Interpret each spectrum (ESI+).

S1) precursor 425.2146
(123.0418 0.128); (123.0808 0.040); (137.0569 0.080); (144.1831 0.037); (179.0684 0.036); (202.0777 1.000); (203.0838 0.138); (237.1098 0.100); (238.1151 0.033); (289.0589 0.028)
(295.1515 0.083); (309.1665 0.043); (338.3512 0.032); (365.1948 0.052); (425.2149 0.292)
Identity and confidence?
Ranked ion formulas (unconfirmed): C20H34NaO8+ 0.65. Top candidate: [M+Na]+ of C20H34O8. If C20H34NaO8+: fragment formulas: 365.1948 C20H29O6+, 309.1665 C15H26NaO5+, 295.1515 C14H24NaO5+, 237.1098 C11H18NaO4+, 137.0569 C6H10NaO2+, 123.0418 C5H8NaO2+. Retention time: 508 s.

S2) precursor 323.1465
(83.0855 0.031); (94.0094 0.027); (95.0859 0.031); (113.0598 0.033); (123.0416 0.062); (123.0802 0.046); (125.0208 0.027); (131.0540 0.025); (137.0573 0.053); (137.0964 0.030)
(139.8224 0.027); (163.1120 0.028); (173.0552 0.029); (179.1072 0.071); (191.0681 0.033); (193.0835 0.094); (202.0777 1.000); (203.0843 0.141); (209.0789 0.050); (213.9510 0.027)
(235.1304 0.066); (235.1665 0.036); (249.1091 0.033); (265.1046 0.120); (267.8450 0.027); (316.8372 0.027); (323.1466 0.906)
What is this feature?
Best ion formula, uncertain: C15H24NaO6+. Retention time: 509 s.

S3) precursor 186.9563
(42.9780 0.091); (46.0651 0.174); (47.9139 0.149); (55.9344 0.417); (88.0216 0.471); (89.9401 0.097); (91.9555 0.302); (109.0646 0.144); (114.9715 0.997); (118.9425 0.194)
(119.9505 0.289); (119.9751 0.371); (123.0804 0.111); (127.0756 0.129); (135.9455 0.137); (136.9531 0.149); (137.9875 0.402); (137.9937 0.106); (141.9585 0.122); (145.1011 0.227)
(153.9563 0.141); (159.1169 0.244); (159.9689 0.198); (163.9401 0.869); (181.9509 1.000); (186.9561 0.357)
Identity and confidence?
Reads as inorganic or metal-containing ion. Confidence 0.80. Retention time: 509 s.

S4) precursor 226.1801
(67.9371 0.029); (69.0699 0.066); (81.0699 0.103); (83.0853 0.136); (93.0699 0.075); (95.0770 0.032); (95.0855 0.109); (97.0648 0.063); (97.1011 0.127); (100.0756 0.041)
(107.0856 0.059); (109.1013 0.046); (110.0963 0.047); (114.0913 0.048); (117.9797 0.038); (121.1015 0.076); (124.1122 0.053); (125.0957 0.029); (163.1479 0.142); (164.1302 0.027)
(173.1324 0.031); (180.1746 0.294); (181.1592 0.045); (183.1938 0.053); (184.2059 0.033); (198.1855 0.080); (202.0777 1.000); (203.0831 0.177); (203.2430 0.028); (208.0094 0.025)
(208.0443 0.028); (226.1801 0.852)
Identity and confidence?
Ion formula C13H24NO2+; adduct and structure open. Retention time: 511 s.

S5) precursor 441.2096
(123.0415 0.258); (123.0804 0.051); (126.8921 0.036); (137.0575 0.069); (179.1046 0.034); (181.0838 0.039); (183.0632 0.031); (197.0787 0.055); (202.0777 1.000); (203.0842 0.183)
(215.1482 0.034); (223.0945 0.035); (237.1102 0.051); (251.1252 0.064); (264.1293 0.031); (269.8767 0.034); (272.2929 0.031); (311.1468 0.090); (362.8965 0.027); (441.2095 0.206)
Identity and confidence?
Ranked ion formulas (unconfirmed): C20H34NaO9+ 0.64. Top candidate: [M+Na]+ of C20H34O9. If C20H34NaO9+: fragments: 311.1468 C14H24NaO6+, 251.1252 C12H20NaO4+, 237.1102 C11H18NaO4+, 197.0787 C8H14NaO4+, 137.0575 C6H10NaO2+, 123.0415 C5H8NaO2+. Retention time: 511 s.

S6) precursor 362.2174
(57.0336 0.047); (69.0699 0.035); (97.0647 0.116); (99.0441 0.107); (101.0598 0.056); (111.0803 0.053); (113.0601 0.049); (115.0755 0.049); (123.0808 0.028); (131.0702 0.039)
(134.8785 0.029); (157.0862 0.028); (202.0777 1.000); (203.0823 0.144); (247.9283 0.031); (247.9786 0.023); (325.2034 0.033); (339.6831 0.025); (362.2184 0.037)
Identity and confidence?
Best ion formula, uncertain: C17H32NO7+. Another ion of the same compound would help confirm this. Much of the strong signal is not assigned to this ion. Retention time: 511 s.

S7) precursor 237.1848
(69.0698 0.084) C5H9+; (83.0856 0.065) C6H11+; (95.0855 0.135) C7H11+; (107.0855 0.113) C8H11+; (109.1011 0.192) C8H13+; (111.0805 0.070) C7H11O+; (113.0598 0.056) C6H9O2+; (113.0959 0.050) C7H13O+; (119.0854 0.066) C9H11+; (121.1011 0.173) C9H13+
(123.0804 0.132); (123.1165 0.054) C9H15+; (125.0960 0.080) C8H13O+; (133.1010 0.062) C10H13+; (135.1168 0.099) C10H15+; (137.0961 0.234) C9H13O+; (151.1119 0.156) C10H15O+ (loss of C5H10O); (159.1166 0.061) C12H15+ (loss of C3H10O2); (161.1328 0.148) C12H17+ (loss of C3H8O2); (163.1115 0.049) C11H15O+ (loss of C4H10O)
(169.9326 0.073); (175.1481 0.076) C13H19+ (loss of C2H6O2); (177.0908 0.049); (177.1274 0.178) C12H17O+ (loss of C3H8O); (177.1640 0.219) C13H21+ (loss of C2H4O2); (179.1073 0.148) C11H15O2+ (loss of C4H10); (179.1430 0.285) C12H19O+ (loss of C3H6O); (196.0049 0.054); (201.1634 0.150) C15H21+ (loss of 2 H2O); (202.0777 0.864)
(203.0837 0.176); (213.9225 0.079); (219.1016 0.053); (219.1381 0.079); (219.1744 0.358) C15H23O+ (loss of H2O); (237.1846 1.000) precursor
Identity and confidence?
Likely formula C15H24O2 ([M+H]+, ion C15H25O2+). Confidence 0.96. Retention time: 513 s.

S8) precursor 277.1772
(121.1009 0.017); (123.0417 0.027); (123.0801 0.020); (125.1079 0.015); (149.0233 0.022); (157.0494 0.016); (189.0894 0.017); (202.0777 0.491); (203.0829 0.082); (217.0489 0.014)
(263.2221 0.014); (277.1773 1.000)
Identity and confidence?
Ion formula C15H26NaO3+; adduct and structure open. Another ion of the same compound would help confirm this. Retention time: 514 s.

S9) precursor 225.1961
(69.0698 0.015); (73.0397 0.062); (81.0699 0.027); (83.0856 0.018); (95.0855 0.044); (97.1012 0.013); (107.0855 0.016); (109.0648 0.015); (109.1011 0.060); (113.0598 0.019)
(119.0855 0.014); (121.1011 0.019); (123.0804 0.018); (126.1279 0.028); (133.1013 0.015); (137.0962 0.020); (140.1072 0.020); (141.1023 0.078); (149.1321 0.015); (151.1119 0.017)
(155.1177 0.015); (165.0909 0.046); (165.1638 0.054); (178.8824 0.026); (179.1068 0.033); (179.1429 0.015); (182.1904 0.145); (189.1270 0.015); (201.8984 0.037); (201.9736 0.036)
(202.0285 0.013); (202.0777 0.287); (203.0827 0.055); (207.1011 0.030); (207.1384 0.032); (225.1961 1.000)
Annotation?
Best ion formula, uncertain: C13H25N2O+. Retention time: 514 s.

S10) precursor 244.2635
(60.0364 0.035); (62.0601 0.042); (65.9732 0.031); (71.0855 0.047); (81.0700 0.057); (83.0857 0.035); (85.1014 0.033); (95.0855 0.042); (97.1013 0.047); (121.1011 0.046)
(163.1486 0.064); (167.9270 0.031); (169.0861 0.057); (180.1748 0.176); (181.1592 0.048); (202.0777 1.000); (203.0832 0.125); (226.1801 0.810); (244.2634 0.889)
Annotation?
Best ion formula, uncertain: C15H34NO+. The call may need more than this one scan. Much of the strong signal is not assigned to this ion. Retention time: 514 s.

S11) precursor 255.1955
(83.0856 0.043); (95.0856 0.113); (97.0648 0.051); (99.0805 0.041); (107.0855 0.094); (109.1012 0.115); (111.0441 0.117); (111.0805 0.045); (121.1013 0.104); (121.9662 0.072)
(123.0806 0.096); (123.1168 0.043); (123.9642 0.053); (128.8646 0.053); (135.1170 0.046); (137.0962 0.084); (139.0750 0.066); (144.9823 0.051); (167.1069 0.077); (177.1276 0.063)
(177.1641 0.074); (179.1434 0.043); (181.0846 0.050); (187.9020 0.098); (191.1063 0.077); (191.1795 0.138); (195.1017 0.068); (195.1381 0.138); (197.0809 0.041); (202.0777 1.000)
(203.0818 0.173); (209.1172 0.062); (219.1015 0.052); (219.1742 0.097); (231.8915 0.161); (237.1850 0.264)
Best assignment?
Likely formula C15H26O3 ([M+H]+, ion C15H27O3+). Much of the strong signal is not assigned to this ion. Retention time: 514 s.

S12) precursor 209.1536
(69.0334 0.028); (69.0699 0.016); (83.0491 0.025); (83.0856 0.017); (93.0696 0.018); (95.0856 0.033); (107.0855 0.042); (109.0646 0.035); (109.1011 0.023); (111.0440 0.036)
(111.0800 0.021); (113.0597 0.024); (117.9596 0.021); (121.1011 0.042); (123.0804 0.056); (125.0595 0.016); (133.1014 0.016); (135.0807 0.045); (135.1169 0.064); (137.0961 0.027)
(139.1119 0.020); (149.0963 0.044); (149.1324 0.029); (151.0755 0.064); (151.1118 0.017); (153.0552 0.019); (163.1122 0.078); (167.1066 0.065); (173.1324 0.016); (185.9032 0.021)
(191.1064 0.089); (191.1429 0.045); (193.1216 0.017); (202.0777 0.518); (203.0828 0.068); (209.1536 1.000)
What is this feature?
Likely formula C13H20O2 ([M+H]+, ion C13H21O2+). Retention time: 515 s.

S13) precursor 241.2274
(57.0698 0.044) C4H9+; (61.0396 0.033); (69.0698 0.068) C5H9+; (73.0396 0.371) C2H5N2O+; (83.0856 0.112) C6H11+; (93.0698 0.025); (95.0856 0.045) C7H11+; (97.1011 0.078) C7H13+; (107.0857 0.031) C8H11+; (109.0479 0.020)
(109.1012 0.022); (113.0595 0.034); (119.0855 0.023); (121.1011 0.049) C9H13+; (123.0804 0.035); (137.0956 0.026); (153.0908 0.027); (169.0853 0.026); (177.1272 0.042); (181.0860 0.051)
(183.1012 0.036); (195.1374 0.027); (198.2217 0.213) C13H28N+ (loss of HNCO); (202.0777 0.643); (203.0816 0.139); (205.1222 0.039); (223.1326 0.048); (234.7902 0.021); (241.2272 1.000) precursor
Best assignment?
Best ion formula, uncertain: C14H29N2O+. Confidence 0.69. Retention time: 518 s.

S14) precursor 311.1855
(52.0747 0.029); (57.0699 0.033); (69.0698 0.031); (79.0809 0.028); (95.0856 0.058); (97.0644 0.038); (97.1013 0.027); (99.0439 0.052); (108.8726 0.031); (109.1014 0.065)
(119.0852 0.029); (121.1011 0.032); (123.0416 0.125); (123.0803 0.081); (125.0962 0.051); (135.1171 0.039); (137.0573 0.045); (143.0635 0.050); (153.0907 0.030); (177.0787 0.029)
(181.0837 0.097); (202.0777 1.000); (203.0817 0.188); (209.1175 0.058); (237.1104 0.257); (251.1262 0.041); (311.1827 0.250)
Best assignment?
Ion formula C17H27O5+; adduct and structure open. A better scan would help confirm this. Much of the strong signal is not assigned to this ion. Retention time: 518 s.

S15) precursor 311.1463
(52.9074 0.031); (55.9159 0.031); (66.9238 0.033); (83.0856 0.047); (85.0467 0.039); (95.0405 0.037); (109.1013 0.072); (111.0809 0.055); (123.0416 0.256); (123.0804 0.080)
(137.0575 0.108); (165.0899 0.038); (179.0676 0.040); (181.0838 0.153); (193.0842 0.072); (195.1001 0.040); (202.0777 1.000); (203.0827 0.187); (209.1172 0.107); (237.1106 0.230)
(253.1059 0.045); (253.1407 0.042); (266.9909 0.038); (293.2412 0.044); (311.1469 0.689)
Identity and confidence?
Best ion formula, uncertain: C14H24NaO6+. Another ion of the same compound would help confirm this. Retention time: 519 s.

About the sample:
Mass spectrometer: Orbitrap Exploris 480
Study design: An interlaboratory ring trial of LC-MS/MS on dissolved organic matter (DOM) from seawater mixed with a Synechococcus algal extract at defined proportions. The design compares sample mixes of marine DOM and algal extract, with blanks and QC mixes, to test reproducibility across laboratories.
Run type: blank
Method: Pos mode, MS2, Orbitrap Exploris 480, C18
Dataset: DOM Interlab Ring Trial LCMS - Lab 26
